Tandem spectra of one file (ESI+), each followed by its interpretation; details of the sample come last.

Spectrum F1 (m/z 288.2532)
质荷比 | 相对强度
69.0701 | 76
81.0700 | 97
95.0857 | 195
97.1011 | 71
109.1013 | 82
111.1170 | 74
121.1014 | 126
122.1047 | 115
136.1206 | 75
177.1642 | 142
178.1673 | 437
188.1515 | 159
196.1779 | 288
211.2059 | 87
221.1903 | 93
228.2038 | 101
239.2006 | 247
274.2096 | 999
C16H34NO3+; most likely C16H30O3 as [M+NH4]+. No structure assigned. Much of the strong signal is not assigned to this ion. Eluted at 1415 s.

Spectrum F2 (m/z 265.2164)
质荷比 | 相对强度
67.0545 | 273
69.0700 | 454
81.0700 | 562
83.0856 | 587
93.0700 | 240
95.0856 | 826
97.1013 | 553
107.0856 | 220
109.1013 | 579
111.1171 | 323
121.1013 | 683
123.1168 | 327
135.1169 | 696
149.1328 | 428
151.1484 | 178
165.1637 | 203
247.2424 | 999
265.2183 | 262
The ion is C17H29O2+. Eluted at 1418 s.
Annotated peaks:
m/z 67.0545 C5H7+
m/z 69.0700 C5H9+
m/z 81.0700 C6H9+
m/z 83.0856 C6H11+
m/z 93.0700 C7H9+
m/z 95.0856 C7H11+
m/z 97.1013 C7H13+
m/z 107.0856 C8H11+
m/z 109.1013 C8H13+
m/z 111.1171 C8H15+
m/z 121.1013 C9H13+
m/z 123.1168 C9H15+
m/z 135.1169 C10H15+
m/z 149.1328 C11H17+
m/z 151.1484 C11H19+
m/z 165.1637 C12H21+
m/z 265.2183 precursor

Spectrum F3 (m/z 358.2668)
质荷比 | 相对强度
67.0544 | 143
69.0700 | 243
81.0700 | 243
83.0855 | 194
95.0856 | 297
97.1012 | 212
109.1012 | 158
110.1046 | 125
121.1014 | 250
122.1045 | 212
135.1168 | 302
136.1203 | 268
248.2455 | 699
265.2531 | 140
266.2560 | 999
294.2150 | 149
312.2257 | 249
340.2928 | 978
The ion is C20H37O5+. The selected precursor is its M+1 isotope peak. Eluted at 1420 s.

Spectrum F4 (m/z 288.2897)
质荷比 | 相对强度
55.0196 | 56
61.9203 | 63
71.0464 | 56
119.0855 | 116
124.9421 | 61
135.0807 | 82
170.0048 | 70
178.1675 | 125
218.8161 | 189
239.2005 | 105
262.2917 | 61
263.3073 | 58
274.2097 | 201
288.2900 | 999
The ion is C17H38NO2+. Possibly formed in the source. Eluted at 1431 s.

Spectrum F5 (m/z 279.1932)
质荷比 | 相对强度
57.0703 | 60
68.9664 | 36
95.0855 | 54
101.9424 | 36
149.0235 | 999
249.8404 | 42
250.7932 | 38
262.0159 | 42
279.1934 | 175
Fragments with one fitting formula: 95.0855 C7H11+, 57.0703 C4H9+. No confident formula. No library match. Eluted at 1452 s.

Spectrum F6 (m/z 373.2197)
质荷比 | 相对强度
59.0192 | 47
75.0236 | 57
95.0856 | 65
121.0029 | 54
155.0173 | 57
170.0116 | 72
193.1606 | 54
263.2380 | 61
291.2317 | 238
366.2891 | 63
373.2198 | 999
Reads as siloxane background ion. A better scan would help confirm this. Eluted at 1460 s.

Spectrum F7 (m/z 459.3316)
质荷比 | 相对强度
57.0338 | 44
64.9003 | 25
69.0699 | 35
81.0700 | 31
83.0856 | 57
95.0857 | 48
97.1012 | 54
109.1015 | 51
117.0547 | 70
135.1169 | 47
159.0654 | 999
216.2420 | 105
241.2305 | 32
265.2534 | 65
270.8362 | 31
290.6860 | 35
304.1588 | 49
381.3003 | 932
Tentative composition C25H47O7+. Eluted at 1464 s.
Annotated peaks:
m/z 57.0338 C3H5O+
m/z 83.0856 C6H11+
m/z 95.0857 C7H11+
m/z 97.1012 C7H13+
m/z 109.1015 C8H13+
m/z 117.0547 C5H9O3+
m/z 135.1169 C10H15+
m/z 159.0654 C7H11O4+
m/z 265.2534 C18H33O+
m/z 381.3003 C23H41O4+ (C2H6O3 lost)

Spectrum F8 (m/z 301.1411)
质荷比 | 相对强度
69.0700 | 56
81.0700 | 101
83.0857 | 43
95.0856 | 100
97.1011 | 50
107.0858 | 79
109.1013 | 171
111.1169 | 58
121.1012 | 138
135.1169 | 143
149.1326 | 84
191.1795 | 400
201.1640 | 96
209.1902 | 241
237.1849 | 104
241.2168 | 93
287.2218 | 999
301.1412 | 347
The ion is C16H22NaO4+. This ion alone may not settle the call. Much of the strong signal is not assigned to this ion. Eluted at 1465 s.

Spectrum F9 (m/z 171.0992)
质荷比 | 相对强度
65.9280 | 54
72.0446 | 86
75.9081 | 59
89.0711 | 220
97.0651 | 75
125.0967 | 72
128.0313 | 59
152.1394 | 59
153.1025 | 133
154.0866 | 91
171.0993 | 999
Fragments with one fitting formula: 97.0651 C6H9O+. No confident formula. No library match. Eluted at 1490 s.

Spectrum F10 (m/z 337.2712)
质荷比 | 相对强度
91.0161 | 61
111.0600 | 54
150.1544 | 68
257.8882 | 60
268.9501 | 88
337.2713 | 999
The ion is C19H38NaO3+. This ion alone may not settle the call. Eluted at 1496 s.

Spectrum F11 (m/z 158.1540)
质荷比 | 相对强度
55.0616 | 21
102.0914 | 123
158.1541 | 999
C9H20NO+; most likely C9H19NO as [M+H]+. No structure assigned. A better scan would help confirm this. Eluted at 1505 s.
Annotated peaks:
m/z 102.0914 C5H12NO+ (C4H8 lost)
m/z 158.1541 precursor

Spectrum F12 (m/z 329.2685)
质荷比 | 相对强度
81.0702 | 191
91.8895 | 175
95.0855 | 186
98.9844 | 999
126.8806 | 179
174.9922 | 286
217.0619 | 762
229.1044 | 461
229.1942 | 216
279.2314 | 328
Tentative composition C19H37O4+. This ion alone may not settle the call. Eluted at 1505 s.

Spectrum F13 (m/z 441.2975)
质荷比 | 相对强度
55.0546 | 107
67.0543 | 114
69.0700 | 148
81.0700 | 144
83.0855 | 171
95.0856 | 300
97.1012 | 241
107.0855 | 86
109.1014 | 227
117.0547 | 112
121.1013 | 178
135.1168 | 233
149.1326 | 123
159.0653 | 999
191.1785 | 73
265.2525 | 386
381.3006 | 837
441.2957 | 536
[M+Na]+ of C26H42O4; a weak lead is Diisononyl phthalate, CC(C)CCCCCCOC(=O)c1ccccc1C(=O)OCCCCCCC(C)C or something close to it. This ion alone may not settle the call. Eluted at 1509 s.
Annotated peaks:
m/z 55.0546 C4H7+
m/z 67.0543 C5H7+
m/z 69.0700 C5H9+
m/z 81.0700 C6H9+
m/z 83.0855 C6H11+
m/z 95.0856 C7H11+
m/z 97.1012 C7H13+
m/z 107.0855 C8H11+
m/z 109.1014 C8H13+
m/z 117.0547 C5H9O3+
m/z 121.1013 C9H13+
m/z 135.1168 C10H15+
m/z 149.1326 C11H17+
m/z 159.0653 C7H11O4+
m/z 265.2525 C18H33O+
m/z 381.3006 C23H41O4+ (C3HNa lost)
m/z 441.2957 precursor

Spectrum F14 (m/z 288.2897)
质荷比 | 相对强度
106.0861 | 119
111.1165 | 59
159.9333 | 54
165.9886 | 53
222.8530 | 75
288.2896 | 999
The ion is C17H38NO2+. Eluted at 1527 s.

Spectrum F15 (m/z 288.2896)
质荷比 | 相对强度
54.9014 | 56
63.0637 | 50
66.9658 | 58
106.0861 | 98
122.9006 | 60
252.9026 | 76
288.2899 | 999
The ion is C17H38NO2+. Eluted at 1549 s.

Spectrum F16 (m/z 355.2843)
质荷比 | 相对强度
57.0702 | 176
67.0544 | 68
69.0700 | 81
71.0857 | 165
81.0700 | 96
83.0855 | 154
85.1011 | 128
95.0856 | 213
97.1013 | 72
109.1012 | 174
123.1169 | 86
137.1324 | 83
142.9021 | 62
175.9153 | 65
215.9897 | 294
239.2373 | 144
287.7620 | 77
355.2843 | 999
The ion is C21H39O4+. Eluted at 1561 s.
Annotated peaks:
m/z 57.0702 C4H9+
m/z 67.0544 C5H7+
m/z 69.0700 C5H9+
m/z 71.0857 C5H11+
m/z 81.0700 C6H9+
m/z 83.0855 C6H11+
m/z 85.1011 C6H13+
m/z 95.0856 C7H11+
m/z 97.1013 C7H13+
m/z 109.1012 C8H13+
m/z 123.1169 C9H15+
m/z 137.1324 C10H17+
m/z 239.2373 C16H31O+
m/z 355.2843 precursor

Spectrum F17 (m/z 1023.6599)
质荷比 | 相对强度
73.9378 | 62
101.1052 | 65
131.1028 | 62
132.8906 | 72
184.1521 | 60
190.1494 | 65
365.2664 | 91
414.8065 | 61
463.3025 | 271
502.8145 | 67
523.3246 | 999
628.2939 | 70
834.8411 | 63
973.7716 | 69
Tentative composition C54H96NaO16+. This ion alone may not settle the call. Much of the strong signal is not assigned to this ion. Eluted at 1569 s.

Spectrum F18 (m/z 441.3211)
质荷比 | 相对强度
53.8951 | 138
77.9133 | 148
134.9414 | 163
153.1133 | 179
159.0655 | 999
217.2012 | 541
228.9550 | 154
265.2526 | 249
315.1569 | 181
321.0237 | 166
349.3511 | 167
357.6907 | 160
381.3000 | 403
Tentative composition C25H45O6+. Eluted at 1593 s.

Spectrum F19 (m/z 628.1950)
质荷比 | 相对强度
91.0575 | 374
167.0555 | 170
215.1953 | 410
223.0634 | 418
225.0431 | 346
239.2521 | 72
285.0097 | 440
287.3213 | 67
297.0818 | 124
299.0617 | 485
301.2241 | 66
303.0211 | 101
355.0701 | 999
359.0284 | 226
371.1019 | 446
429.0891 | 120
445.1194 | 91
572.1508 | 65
Reads as siloxane background ion. Eluted at 1605 s.

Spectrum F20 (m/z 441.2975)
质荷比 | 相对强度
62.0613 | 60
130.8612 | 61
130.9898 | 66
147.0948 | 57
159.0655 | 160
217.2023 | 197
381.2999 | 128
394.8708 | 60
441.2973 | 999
The ion is C26H42NaO4+. This ion alone may not settle the call. Eluted at 1615 s.

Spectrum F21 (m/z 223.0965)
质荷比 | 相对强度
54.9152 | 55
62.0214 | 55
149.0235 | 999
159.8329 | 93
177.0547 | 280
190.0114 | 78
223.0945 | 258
Likely Diethyl phthalate, CCOC(=O)c1ccccc1C(=O)OCC (C12H14O4, [M+H]+). Eluted at 1643 s.
Candidates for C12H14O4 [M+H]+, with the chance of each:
Diethyl phthalate, CCOC(=O)c1ccccc1C(=O)OCC: 0.88
3,3-diethoxy-2-benzofuran-1-one, CCOC1(OCC)OC(=O)c2ccccc21: 0.05
none of these: 0.07
Annotated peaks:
m/z 149.0235 C8H5O3+ (C4H10O lost)
m/z 177.0547 C10H9O3+ (C2H6O lost)
m/z 223.0945 precursor

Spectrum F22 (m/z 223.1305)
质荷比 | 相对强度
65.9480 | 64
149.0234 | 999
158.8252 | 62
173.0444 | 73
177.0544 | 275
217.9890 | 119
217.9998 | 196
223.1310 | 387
The ion is C11H20NaO3+. This ion alone may not settle the call. Much of the strong signal is not assigned to this ion. Eluted at 1644 s.

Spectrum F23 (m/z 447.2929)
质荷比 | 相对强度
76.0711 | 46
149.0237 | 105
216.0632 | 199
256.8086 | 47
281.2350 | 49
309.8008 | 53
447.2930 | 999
Formula candidates: C21H44NaO8+ 0.09. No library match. Eluted at 1694 s.

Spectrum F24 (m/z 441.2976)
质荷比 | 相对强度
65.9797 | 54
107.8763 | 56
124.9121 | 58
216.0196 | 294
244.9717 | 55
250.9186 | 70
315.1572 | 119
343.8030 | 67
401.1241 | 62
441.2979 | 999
The ion is C26H42NaO4+. This ion alone may not settle the call. Eluted at 1696 s.

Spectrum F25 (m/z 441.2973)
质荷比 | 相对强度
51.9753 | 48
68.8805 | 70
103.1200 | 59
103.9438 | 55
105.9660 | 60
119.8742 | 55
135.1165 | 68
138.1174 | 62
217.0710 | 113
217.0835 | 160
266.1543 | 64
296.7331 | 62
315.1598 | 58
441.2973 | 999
The ion is C26H42NaO4+. This ion alone may not settle the call. Eluted at 1718 s.

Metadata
Source given for the study: environmental samples
Sample: material: algae extract 5% in marine DOM; extract: PPL solid-phase extraction; method: laboratory 24
Project: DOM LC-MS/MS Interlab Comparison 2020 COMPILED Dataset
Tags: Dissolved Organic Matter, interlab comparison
